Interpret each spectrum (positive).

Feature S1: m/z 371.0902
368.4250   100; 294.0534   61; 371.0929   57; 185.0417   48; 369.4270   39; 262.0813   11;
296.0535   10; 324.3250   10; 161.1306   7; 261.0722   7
Small ions: 161.1306 C12H17+. Retention time: 12.3 min.

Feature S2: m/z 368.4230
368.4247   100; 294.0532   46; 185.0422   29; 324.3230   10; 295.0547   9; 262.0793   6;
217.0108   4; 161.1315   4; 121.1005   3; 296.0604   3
Small ions: 161.1315 C12H17+, 121.1005 C9H13+. Retention time: 12.3 min.

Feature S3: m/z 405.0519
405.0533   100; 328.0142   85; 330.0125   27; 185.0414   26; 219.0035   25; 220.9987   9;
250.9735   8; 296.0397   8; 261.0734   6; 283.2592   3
Ion C24H18ClS2+, likely [M]+ of C24H18ClS2; structure open. Retention time: 12.4 min.

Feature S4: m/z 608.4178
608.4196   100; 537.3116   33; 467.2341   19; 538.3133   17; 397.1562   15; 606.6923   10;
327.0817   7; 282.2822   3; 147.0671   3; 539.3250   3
Tentative composition C36H60NNaO3P+. This ion alone may not settle the call. Retention time: 12.2 min.

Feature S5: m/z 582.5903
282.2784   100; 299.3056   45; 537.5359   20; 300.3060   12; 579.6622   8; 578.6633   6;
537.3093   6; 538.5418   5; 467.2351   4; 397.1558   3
[M+NH4]+ of C36H72N2O2; a weak lead is N-[2-(hexadecanoylamino)ethyl]octadecanamide, CCCCCCCCCCCCCCCCCC(=O)NCCNC(=O)CCCCCCCCCCCCCCC or something close to it. A better scan would help confirm this. Estimated probability 0.67. Retention time: 12.6 min.
Assigned peaks: 299.3056 C18H39N2O+; 282.2784 C18H36NO+
Possible structures for C36H72N2O2 [M+NH4]+ (probability): N-[2-(hexadecanoylamino)ethyl]octadecanamide, CCCCCCCCCCCCCCCCCC(=O)NCCNC(=O)CCCCCCCCCCCCCCC, p=0.67; something else, p=0.33

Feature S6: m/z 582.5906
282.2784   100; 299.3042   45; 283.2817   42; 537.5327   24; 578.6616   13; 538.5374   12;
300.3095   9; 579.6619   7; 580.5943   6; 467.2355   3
[M+NH4]+ of C36H72N2O2; a weak lead is N-[2-(hexadecanoylamino)ethyl]octadecanamide, CCCCCCCCCCCCCCCCCC(=O)NCCNC(=O)CCCCCCCCCCCCCCC or something close to it. Estimated probability 0.66. Retention time: 12.5 min.
Assigned peaks: 537.5327 C34H69N2O2+ (C2H7N lost); 299.3042 C18H39N2O+; 282.2784 C18H36NO+
Possible structures for C36H72N2O2 [M+NH4]+ (probability): N-[2-(hexadecanoylamino)ethyl]octadecanamide, CCCCCCCCCCCCCCCCCC(=O)NCCNC(=O)CCCCCCCCCCCCCCC, p=0.66; something else, p=0.34

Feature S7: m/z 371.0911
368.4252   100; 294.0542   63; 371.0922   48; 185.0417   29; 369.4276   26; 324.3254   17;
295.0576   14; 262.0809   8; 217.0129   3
Tentative composition C24H19S2+. Retention time: 12.5 min.

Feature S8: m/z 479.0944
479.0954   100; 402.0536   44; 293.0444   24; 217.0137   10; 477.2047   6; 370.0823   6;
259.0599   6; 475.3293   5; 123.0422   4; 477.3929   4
Ion C30H23S3+, likely [M]+ of C30H23S3; structure open. A better scan would help confirm this. Estimated probability 0.87. Retention time: 12.3 min.
Assigned peaks: 479.0954 precursor; 402.0536 C24H18S3+•; 370.0823 C24H18S2+•; 293.0444 C18H13S2+; 259.0599 C15H15S2+; 217.0137 C12H9S2+
Possible structures for C30H23S3 [M]+ (probability): phenyl-bis(4-phenylsulfanylphenyl)sulfanium, c1ccc(Sc2ccc([S+](c3ccccc3)c3ccc(Sc4ccccc4)cc3)cc2)cc1, p=0.41; c1ccc(Sc2ccc(Sc3ccc([S+](c4ccccc4)c4ccccc4)cc3)cc2)cc1, p=0.08; something else, p=0.51

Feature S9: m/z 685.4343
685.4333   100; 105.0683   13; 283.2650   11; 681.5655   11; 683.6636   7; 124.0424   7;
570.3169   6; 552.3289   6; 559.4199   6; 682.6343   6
Small ions: 105.0683 C8H9+. Retention time: 12.4 min.

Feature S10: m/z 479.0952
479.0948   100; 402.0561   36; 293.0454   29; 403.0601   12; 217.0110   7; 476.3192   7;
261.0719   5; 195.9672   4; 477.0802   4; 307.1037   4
The ion is C30H23S3+. A better scan would help confirm this. Retention time: 12.4 min.

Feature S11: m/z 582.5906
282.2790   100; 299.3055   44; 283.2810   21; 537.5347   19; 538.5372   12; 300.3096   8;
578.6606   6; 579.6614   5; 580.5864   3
[M+NH4]+ of C36H72N2O2; a weak lead is N-[2-(hexadecanoylamino)ethyl]octadecanamide, CCCCCCCCCCCCCCCCCC(=O)NCCNC(=O)CCCCCCCCCCCCCCC or something close to it. Estimated probability 0.67. Retention time: 12.5 min.
Assigned peaks: 537.5347 C34H69N2O2+ (C2H7N lost); 299.3055 C18H39N2O+; 282.2790 C18H36NO+
Possible structures for C36H72N2O2 [M+NH4]+ (probability): N-[2-(hexadecanoylamino)ethyl]octadecanamide, CCCCCCCCCCCCCCCCCC(=O)NCCNC(=O)CCCCCCCCCCCCCCC, p=0.67; something else, p=0.33

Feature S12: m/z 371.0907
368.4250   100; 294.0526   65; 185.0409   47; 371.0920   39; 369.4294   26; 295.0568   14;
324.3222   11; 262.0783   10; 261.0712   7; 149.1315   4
Tentative composition C24H19S2+. Retention time: 12.3 min.

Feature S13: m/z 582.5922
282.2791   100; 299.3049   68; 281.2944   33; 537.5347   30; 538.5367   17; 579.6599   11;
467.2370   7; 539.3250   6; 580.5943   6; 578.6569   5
[M+NH4]+ of C36H72N2O2; a weak lead is N-[2-(hexadecanoylamino)ethyl]octadecanamide, CCCCCCCCCCCCCCCCCC(=O)NCCNC(=O)CCCCCCCCCCCCCCC or something close to it. A better scan would help confirm this. Estimated probability 0.56. Retention time: 12.3 min.
Assigned peaks: 537.5347 C34H69N2O2+ (C2H7N lost); 299.3049 C18H39N2O+; 282.2791 C18H36NO+; 281.2944 C18H37N2+
Possible structures for C36H72N2O2 [M+NH4]+ (probability): N-[2-(hexadecanoylamino)ethyl]octadecanamide, CCCCCCCCCCCCCCCCCC(=O)NCCNC(=O)CCCCCCCCCCCCCCC, p=0.56; something else, p=0.44

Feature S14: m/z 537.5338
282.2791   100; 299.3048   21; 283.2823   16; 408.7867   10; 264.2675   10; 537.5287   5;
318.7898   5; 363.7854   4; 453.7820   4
The ion is C34H69N2O2+. Retention time: 12.4 min.

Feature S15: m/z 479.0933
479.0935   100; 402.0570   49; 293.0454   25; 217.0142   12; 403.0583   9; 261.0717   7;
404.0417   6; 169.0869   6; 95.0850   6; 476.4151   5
The ion is C30H23S3+. A better scan would help confirm this. Retention time: 12.4 min.

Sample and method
MS platform: impact
Run type: medium control
Medium: SCFM1 with 0.5% porcine gastric mucin
Time: 72 h
Data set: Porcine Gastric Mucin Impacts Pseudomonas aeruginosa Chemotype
